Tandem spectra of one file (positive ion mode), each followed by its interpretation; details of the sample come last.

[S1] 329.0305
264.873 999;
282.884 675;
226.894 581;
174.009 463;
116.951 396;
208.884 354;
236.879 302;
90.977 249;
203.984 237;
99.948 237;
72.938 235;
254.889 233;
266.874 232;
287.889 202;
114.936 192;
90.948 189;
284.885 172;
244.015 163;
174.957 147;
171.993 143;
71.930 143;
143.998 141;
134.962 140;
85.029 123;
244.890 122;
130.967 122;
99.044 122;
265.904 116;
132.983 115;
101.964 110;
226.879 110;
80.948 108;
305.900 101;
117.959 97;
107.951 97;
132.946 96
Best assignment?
Likely inorganic or metal-containing ion. Retention time: 261 s.

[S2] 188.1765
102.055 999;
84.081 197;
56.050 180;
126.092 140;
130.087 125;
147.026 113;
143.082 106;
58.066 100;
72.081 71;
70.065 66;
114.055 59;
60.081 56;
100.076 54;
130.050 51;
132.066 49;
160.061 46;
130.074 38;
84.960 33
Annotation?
Tentative composition C9H22N3O+. This spectrum alone may not be enough to confirm it. Some main peaks are unassigned, so the spectrum may be mixed. Retention time: 21 s.

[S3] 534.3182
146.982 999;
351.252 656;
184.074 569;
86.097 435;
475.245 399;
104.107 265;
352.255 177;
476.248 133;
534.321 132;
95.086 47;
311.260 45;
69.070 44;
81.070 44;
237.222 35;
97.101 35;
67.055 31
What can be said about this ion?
Tentatively the lipid LPC 16:0;O (C24H50NO8P, [M+Na]+). Retention time: 240 s.
Assigned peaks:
534.321 C24H50NNaO8P+ precursor
475.245 C21H41NaO8P+
351.252 C19H36NaO4+
311.260 C19H35O3+
146.982 C2H5NaO4P+
104.107 C5H14NO+
95.086 C7H11+
86.097 C5H12N+
81.070 C6H9+
69.070 C5H9+

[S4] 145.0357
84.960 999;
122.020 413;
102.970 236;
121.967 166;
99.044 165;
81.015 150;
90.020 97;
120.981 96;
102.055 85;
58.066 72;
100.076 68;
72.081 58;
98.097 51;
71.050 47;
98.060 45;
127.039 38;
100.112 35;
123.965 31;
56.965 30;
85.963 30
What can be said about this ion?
Formula: undetermined. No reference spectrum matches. Retention time: 12 s.

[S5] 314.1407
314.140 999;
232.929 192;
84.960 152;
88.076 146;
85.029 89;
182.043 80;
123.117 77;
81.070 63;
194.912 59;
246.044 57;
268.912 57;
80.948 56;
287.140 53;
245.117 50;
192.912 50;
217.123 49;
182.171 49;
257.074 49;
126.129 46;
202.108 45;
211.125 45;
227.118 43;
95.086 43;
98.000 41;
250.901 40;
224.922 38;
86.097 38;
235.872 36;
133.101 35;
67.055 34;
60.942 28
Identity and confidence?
By mass alone: 133.101 C10H13+, 126.129 C8H16N+, 123.117 C9H15+, 95.086 C7H11+, 88.076 C4H10NO+, 86.097 C5H12N+, 85.029 C4H5O2+, 81.070 C6H9+, 67.055 C5H7+. Formula: undetermined. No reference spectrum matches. Retention time: 197 s.

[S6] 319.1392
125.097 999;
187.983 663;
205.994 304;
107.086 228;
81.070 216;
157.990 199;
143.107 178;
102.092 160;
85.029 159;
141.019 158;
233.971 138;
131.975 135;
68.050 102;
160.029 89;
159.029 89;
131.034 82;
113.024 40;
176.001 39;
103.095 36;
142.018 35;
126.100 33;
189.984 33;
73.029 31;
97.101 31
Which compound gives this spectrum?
Likely formula C14H22O8 ([M+H]+, ion C14H23O8+). Retention time: 105 s.
Assigned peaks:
159.029 C6H7O5+
143.107 C8H15O2+
141.019 C6H5O4+
131.034 C5H7O4+
125.097 C8H13O+
107.086 C8H11+
85.029 C4H5O2+
81.070 C6H9+

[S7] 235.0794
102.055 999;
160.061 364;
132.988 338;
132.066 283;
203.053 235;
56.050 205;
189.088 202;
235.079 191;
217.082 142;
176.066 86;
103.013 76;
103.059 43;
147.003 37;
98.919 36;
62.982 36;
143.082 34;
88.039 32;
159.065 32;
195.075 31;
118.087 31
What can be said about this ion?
Neutral losses: CH4O to 203.053. By mass alone: 132.066 C5H10NO3+, 102.055 C4H8NO2+, 56.050 C3H6N+. Formula: undetermined. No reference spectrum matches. Retention time: 21 s.

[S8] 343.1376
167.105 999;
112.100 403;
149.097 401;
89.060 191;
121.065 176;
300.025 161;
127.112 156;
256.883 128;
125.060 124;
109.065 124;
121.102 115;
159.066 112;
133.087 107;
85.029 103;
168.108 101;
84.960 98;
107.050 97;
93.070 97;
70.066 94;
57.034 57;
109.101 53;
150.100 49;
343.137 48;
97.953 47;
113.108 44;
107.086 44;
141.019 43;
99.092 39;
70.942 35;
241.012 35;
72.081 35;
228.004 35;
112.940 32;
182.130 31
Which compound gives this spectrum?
Neutral losses: C6H8O6 to 167.105. By mass alone: 149.097 C10H13O+, 133.087 C6H13O3+, 127.112 C8H15O+, 125.060 C7H9O2+, 121.102 C9H13+, 121.065 C8H9O+, 109.101 C8H13+, 109.065 C7H9O+, 107.050 C7H7O+, 93.070 C7H9+, 89.060 C4H9O2+, 85.029 C4H5O2+, 70.066 C4H8N+, 57.034 C3H5O+. Formula: undetermined. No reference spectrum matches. Retention time: 113 s.

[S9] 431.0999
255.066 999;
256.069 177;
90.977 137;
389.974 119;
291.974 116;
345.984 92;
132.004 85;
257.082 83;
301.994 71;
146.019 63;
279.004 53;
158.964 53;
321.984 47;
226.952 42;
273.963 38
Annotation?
Tentative composition C21H19O10+. Retention time: 133 s.
Assigned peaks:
257.082 C15H13O4+
255.066 C15H11O4+

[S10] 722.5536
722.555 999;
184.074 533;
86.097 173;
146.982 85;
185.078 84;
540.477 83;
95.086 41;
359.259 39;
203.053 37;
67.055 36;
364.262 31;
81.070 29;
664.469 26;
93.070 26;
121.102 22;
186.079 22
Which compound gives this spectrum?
By mass alone: 95.086 C7H11+, 86.097 C5H12N+, 81.070 C6H9+, 67.055 C5H7+. Formula: undetermined. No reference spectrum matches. Retention time: 397 s.

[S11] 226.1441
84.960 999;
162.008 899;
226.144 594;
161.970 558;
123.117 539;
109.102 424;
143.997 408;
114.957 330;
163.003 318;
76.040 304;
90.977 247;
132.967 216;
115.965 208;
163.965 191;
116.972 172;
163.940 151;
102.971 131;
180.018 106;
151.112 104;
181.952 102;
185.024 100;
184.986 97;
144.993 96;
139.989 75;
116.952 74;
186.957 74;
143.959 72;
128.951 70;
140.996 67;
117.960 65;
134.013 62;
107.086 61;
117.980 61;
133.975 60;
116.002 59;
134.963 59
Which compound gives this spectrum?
Tentative composition C12H20NO3+. This spectrum alone may not be enough to confirm it. Some main peaks are unassigned, so the spectrum may be mixed. Retention time: 195 s.

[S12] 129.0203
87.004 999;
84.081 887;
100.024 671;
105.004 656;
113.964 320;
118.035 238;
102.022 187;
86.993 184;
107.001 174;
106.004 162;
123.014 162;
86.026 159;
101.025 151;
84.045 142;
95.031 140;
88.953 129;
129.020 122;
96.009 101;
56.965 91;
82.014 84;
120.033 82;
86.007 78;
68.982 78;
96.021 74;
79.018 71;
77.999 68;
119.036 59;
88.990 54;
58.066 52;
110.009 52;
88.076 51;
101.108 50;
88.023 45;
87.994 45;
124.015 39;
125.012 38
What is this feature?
By mass alone: 79.018 C5H3O+. Formula: undetermined. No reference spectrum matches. Retention time: 13 s.

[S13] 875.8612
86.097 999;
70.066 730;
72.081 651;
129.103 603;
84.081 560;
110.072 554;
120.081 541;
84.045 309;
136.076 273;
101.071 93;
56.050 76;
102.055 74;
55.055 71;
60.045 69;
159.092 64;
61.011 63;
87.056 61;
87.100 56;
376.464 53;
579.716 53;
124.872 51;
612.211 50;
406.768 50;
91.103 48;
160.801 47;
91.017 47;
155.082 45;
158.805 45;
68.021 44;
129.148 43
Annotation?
By mass alone: 159.092 C10H11N2+, 136.076 C8H10NO+, 129.103 C6H13N2O+, 120.081 C8H10N+, 102.055 C4H8NO2+, 101.071 C4H9N2O+, 87.056 C3H7N2O+, 86.097 C5H12N+, 84.081 C5H10N+, 84.045 C4H6NO+, 72.081 C4H10N+, 70.066 C4H8N+, 60.045 C2H6NO+, 56.050 C3H6N+, 55.055 C4H7+. Formula: undetermined. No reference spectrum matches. Retention time: 248 s.

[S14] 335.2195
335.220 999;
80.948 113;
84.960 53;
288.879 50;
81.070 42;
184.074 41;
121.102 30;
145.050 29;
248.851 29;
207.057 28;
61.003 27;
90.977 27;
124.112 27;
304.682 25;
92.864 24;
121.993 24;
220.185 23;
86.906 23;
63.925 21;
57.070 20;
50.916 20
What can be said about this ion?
By mass alone: 124.112 C8H14N+, 121.102 C9H13+, 81.070 C6H9+, 57.070 C4H9+. Formula: undetermined. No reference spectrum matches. Retention time: 276 s.

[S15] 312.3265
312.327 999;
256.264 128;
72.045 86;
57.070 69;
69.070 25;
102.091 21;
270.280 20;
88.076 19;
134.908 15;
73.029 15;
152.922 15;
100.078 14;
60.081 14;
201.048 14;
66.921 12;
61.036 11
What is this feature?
Likely formula C20H41NO ([M+H]+, ion C20H42NO+). Retention time: 354 s.
Assigned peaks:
312.327 C20H42NO+ precursor
270.280 C17H36NO+
256.264 C16H34NO+
102.091 C5H12NO+
88.076 C4H10NO+
72.045 C3H6NO+
69.070 C5H9+
60.081 C3H10N+
57.070 C4H9+
Candidates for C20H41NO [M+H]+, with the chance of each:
N-butylhexadecanamide, CCCCCCCCCCCCCCCC(=O)NCCCC, p=0.18
other, p=0.82

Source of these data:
Sample origin: Mus musculus
Mass spectrometer: Q Exactive
Preparation in this study: Blood plasma untargeted LC-MS/MS on a Q Exactive.
Sample metadata: time: 10 weeks; material: blood plasma
Dataset: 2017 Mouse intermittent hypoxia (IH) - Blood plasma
Keywords: intermittent hypoxia, Blood plasma
